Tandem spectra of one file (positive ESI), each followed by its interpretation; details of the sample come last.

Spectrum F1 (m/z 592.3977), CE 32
60.0808[4] = C3H10N+
86.0963[19] = C5H12N+
124.9996[10] = C2H6O4P+
184.0728[100] = C5H15NO4P+
592.3947[30] = precursor
Call: Likely the lipid PC 22:1 (C30H58NO8P, [M+H]+). It comes off at 391 s.

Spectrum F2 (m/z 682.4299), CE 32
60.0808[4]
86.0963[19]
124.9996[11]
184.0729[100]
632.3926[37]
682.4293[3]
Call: Candidate ion formulas, none certain: C33H65NO11P+ 0.50. The first would be C33H64NO11P as [M+H]+. Under C33H65NO11P+: peaks explained: 632.3926 C32H59NO9P+, 184.0729 C5H15NO4P+, 124.9996 C2H6O4P+, 86.0963 C5H12N+. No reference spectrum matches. It comes off at 320 s.

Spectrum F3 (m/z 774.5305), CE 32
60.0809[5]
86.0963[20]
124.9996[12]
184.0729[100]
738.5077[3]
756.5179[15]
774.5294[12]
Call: Losses from the precursor: H2O to 756.5179. Small ions: 86.0963 C5H12N+. No formula scored well. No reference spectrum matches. It comes off at 399 s.

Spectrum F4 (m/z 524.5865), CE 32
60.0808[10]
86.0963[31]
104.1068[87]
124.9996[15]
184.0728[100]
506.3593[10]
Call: Small ions: 104.1068 C5H14NO+, 86.0963 C5H12N+, 60.0808 C3H10N+. No formula scored well. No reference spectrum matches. The spectrum may be mixed. It comes off at 380 s.

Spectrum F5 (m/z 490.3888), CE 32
60.0808[7] = C3H10N+
67.0542[10] = C5H7+
69.0699[5] = C5H9+
81.0698[10] = C6H9+
85.0283[44] = C4H5O2+
93.0698[7] = C7H9+
95.0853[9] = C7H11+
109.1009[5] = C8H13+
121.1009[6]
490.3879[100] = precursor
Call: A weak lead: CAR 23:4, C30H52NO4, [M]+. It comes off at 324 s.

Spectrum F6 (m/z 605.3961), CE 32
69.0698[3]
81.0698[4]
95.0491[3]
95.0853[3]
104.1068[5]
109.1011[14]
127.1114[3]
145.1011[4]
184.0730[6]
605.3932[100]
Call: Small ions: 145.1011 C11H13+, 109.1011 C8H13+, 104.1068 C5H14NO+, 95.0853 C7H11+, 81.0698 C6H9+, 69.0698 C5H9+. No formula scored well. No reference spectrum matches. It comes off at 427 s.

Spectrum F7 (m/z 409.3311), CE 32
57.0700[100] = C4H9+
69.0698[24] = C5H9+
71.0854[84] = C5H11+
85.1010[60] = C6H13+
95.0490[60] = C6H7O+
135.0800[66] = C9H11O+
151.0750[43] = C9H11O2+
165.0905[38] = C10H13O2+
177.0905[23] = C11H13O2+
409.3300[35] = precursor
Call: Composition C25H45O4+; not identified further. This scan alone may not settle the call. It comes off at 411 s.

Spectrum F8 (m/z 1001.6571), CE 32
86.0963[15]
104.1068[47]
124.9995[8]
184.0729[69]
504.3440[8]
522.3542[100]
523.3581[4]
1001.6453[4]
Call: Small ions: 104.1068 C5H14NO+, 86.0963 C5H12N+. No formula scored well. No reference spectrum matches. It comes off at 335 s.

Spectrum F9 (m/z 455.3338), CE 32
95.0856[1] = C7H11+
109.1009[1] = C8H13+
139.0747[1] = C8H11O2+
300.9863[1]
455.3331[100] = precursor
Call: Likely formula C24H48O6 ([M+Na]+, ion C24H48NaO6+). Likely class: Glycerolipids. This ion alone may not settle the call. It comes off at 421 s.

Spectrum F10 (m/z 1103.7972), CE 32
86.0963[21] = C5H12N+
104.1068[69] = C5H14NO+
124.9995[11] = C2H6O4P+
184.0729[89] = C5H15NO4P+
534.3907[11]
552.4011[49]
655.5009[4]
1103.7963[100] = precursor
Call: Ion formula probably C56H117N2O14P2+. Likely class: Glycerophospholipids. It comes off at 424 s.

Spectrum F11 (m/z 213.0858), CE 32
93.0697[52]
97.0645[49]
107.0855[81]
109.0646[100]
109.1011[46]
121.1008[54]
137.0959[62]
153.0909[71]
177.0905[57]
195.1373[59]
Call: Candidate ion formulas, none certain: C9H13N2O4+ 0.10. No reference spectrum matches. It comes off at 315 s.

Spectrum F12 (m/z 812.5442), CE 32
86.0963[39] = C5H12N+
124.9996[8]
146.9815[14] = C2H5NaO4P+
184.0729[66]
313.2729[6] = C19H37O3+
629.4753[99]
630.4793[6]
753.4680[17] = C39H71NaO10P+ (C3H9N lost)
794.5179[7]
812.5411[100] = precursor
Call: A weak lead: PC 34:2;O2, C42H80NO10P, [M+Na]+. It comes off at 416 s.

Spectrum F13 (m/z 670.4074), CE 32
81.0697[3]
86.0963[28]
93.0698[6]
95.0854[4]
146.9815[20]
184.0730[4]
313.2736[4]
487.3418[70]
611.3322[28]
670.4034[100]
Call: Losses from the precursor: C3H9N to 611.3322. Small ions: 95.0854 C7H11+, 93.0698 C7H9+, 86.0963 C5H12N+. No formula scored well. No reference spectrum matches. It comes off at 346 s.

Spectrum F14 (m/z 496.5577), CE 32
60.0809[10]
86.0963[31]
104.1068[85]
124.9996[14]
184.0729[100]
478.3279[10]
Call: Small ions: 104.1068 C5H14NO+, 86.0963 C5H12N+, 60.0809 C3H10N+. No formula scored well. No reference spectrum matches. The spectrum may be mixed. It comes off at 317 s.

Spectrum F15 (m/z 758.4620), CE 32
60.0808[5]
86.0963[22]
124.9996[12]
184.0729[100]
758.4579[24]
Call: Small ions: 86.0963 C5H12N+. Candidate ion formulas, none certain: C44H65NNaO8+ 0.11. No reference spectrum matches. It comes off at 333 s.

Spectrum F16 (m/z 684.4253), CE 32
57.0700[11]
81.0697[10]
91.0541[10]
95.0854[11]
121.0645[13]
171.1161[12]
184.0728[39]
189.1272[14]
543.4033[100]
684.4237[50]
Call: Losses from the precursor: C2H8NO4P to 543.4033. Small ions: 171.1161 C13H15+, 95.0854 C7H11+, 91.0541 C7H7+, 81.0697 C6H9+, 57.0700 C4H9+. No formula scored well. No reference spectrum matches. It comes off at 397 s.

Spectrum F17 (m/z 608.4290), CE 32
60.0808[3]
86.0963[16] = C5H12N+
109.1010[6] = C8H13+
124.9996[9] = C2H6O4P+
184.0728[100] = C5H15NO4P+
608.4281[27] = precursor
Call: Likely the lipid PC 23:0 (C31H62NO8P, [M+H]+). It comes off at 423 s.

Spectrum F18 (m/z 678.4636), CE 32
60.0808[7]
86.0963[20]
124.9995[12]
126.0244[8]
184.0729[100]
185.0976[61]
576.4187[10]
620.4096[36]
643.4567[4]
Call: Ion formula probably C35H67NO9P+. It comes off at 362 s.

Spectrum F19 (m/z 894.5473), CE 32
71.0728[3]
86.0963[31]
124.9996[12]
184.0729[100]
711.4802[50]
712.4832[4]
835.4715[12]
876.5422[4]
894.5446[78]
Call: Losses from the precursor: C3H9N to 835.4715. Small ions: 86.0963 C5H12N+. No formula scored well. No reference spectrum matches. It comes off at 366 s.

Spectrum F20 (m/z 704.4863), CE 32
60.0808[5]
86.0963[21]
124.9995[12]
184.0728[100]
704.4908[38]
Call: Candidate ion formulas, none certain: C37H71NO9P+ 0.58. The first would be C37H70NO9P as [M+H]+. Under C37H71NO9P+: main product ions: 184.0728 C5H15NO4P+, 124.9995 C2H6O4P+, 86.0963 C5H12N+, 60.0808 C3H10N+. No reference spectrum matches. It comes off at 427 s.

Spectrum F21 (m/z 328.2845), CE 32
67.0542[56] = C5H7+
69.0698[58] = C5H9+
81.0698[75] = C6H9+
95.0853[75] = C7H11+
109.1010[65] = C8H13+
125.0957[39] = C8H13O+
279.2317[93] = C18H31O2+ (CH7NO lost)
293.2475[43] = C19H33O2+ (H2O + NH3 lost)
310.3097[69]
311.2942[100]
Call: Composition C19H38NO3+; not identified further. It comes off at 351 s.

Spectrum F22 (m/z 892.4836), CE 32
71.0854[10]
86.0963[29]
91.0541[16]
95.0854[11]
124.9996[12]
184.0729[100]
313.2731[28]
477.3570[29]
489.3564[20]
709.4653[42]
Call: Small ions: 95.0854 C7H11+, 91.0541 C7H7+, 86.0963 C5H12N+, 71.0854 C5H11+. No formula scored well. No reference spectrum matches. It comes off at 362 s.

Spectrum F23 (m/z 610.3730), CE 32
60.0808[5] = C3H10N+
86.0963[20] = C5H12N+
124.9995[11] = C2H6O4P+
184.0729[100] = C5H15NO4P+
185.0763[4]
610.3723[47] = precursor
Call: A weak lead: PC 21:1;O2, C29H56NO10P, [M+H]+. It comes off at 339 s.

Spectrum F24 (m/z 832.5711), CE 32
60.0809[5] = C3H10N+
86.0963[21] = C5H12N+
124.9996[11] = C2H6O4P+
184.0729[100] = C5H15NO4P+
185.0766[4]
814.5593[14] = C44H81NO10P+ (H2O lost)
832.5667[20] = precursor
Call: Likely formula C44H82NO11P ([M+H]+, ion C44H83NO11P+). Likely class: Glycerophospholipids. It comes off at 384 s.
Possible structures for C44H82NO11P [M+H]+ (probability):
p-isopgf2-pc, CCCCCCCCCCCCCCCC(=O)OCC(COP(=O)([O-])OCC[N+](C)(C)C)OC(=O)CCCC=CCC1C(O)CC(O)C1C=CC(O)CCCCC (0.11)
CCCCCCCCCCCCCCCC(=O)OC(COC(=O)CCCCCCC1C(O)CC(=O)C1C=CC(O)CCCCC)COP(=O)([O-])OCC[N+](C)(C)C (0.03)
other (0.86)

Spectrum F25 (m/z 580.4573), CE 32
67.0542[5] = C5H7+
69.0698[6] = C5H9+
85.0648[6] = C5H9O+
95.0855[6] = C7H11+
109.1010[44] = C8H13+
127.1114[10] = C8H15O+
135.0803[8] = C9H11O+
163.0749[14] = C10H11O2+
184.0730[12] = C9H12O4+•
289.1794[100] = C18H25O3+
Call: Ion formula probably C34H62NO6+. It comes off at 413 s.

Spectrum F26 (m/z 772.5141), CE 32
60.0808[5] = C3H10N+
86.0963[23] = C5H12N+
124.9995[12] = C2H6O4P+
184.0728[100] = C5H15NO4P+
613.4829[3]
754.5018[11] = C41H73NO9P+ (H2O lost)
772.5116[16] = precursor
Call: Ion formula probably C41H75NO10P+. Likely class: Glycerophospholipids. It comes off at 390 s.

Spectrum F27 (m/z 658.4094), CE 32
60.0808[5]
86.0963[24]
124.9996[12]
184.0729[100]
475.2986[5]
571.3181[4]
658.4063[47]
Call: Small ions: 86.0963 C5H12N+, 60.0808 C3H10N+. No formula scored well. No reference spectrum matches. It comes off at 344 s.

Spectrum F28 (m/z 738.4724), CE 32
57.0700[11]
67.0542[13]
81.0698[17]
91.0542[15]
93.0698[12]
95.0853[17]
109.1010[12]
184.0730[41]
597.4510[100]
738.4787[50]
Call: Losses from the precursor: C2H8NO4P to 597.4510. Small ions: 109.1010 C8H13+, 95.0853 C7H11+, 93.0698 C7H9+, 91.0542 C7H7+, 81.0698 C6H9+, 67.0542 C5H7+, 57.0700 C4H9+. Candidate ion formulas, none certain: C40H69NO9P+ 0.28; C47H64NO6+ 0.09. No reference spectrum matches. It comes off at 428 s.

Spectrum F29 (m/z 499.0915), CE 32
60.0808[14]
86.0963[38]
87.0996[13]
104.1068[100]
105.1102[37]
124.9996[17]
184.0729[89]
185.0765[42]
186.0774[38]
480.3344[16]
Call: Small ions: 104.1068 C5H14NO+, 86.0963 C5H12N+, 60.0808 C3H10N+. No formula scored well. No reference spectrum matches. The spectrum may be mixed. It comes off at 317 s.

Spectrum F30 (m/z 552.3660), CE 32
60.0809[4]
85.0283[3]
86.0963[17] = C5H12N+
124.9996[9] = C2H6O4P+
184.0730[100] = C5H15NO4P+
411.3101[13] = C24H43O5+
552.3657[31] = precursor
Call: Likely the lipid PC 19:0 (C27H54NO8P, [M+H]+). It comes off at 357 s.

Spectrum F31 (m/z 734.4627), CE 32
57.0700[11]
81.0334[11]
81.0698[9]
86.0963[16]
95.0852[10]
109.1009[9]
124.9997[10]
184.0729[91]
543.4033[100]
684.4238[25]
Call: Small ions: 109.1009 C8H13+, 95.0852 C7H11+, 86.0963 C5H12N+, 81.0698 C6H9+, 57.0700 C4H9+. Candidate ion formulas, none certain: C37H69NO11P+ 0.40; C44H64NO8+ 0.11. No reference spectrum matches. It comes off at 406 s.

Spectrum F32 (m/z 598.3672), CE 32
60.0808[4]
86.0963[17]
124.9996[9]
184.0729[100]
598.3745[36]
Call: Small ions: 86.0963 C5H12N+. Candidate ion formulas, none certain: C28H53N3NaO9+ 0.14. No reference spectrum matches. It comes off at 322 s.

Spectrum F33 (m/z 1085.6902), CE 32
86.0963[14] = C5H12N+
104.1068[76] = C5H14NO+
184.0731[4]
503.2519[20]
562.3261[100]
563.3301[4]
1085.6899[51] = precursor
Call: Composition C52H108KN2O14P2+; not identified further. This ion alone may not settle the call. It comes off at 380 s.

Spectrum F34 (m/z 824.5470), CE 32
60.0808[4] = C3H10N+
86.0963[22] = C5H12N+
124.9995[12] = C2H6O4P+
184.0728[100] = C5H15NO4P+
185.0764[7]
806.5344[8] = C45H77NO9P+ (H2O lost)
824.5585[13]
Call: Ion formula probably C45H79NO10P+. It comes off at 398 s.

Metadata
Organism or sample type: Mus musculus
Acquired on: Thermo Q Exactive HF hybrid Orbitrap
Sample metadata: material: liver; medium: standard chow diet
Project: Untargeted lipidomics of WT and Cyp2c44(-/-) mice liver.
